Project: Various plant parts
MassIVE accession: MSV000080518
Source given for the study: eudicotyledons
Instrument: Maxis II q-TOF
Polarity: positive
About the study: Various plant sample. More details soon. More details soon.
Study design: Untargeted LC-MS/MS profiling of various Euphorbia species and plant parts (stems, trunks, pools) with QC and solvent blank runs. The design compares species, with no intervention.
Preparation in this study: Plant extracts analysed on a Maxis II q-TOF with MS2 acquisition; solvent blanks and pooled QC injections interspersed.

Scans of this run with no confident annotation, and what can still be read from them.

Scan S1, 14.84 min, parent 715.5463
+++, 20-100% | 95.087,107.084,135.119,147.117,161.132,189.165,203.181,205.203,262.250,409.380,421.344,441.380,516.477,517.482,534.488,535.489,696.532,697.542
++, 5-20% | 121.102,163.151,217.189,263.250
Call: By mass alone: 95.087 C7H11+.

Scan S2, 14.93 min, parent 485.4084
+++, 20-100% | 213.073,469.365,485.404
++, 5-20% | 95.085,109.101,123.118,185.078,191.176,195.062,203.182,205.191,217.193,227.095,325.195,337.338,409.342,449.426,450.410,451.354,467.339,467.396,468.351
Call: Best ion formula, uncertain: C31H53N2O2+. This ion alone may not settle the call.

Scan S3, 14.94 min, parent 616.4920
+++, 20-100% | 411.360 [C29H47O+]
++, 5-20% | 95.085 [C7H11+],137.131 [C10H17+],187.136,189.111 [C9H17O4+],191.178,261.217,393.353 [C29H45+],407.362 [C30H47+],412.365,437.337
+, 0-5% | 109.103,123.116,149.132,151.147,171.102 [C9H15O3+],175.145,193.193,205.198,243.208 [C18H27+],424.354 [C29H46NO+],425.372 [C30H49O+]
Call: Ion C38H66NO5+, likely [M+NH4]+ of C38H62O5; structure open. Estimated probability 0.88.
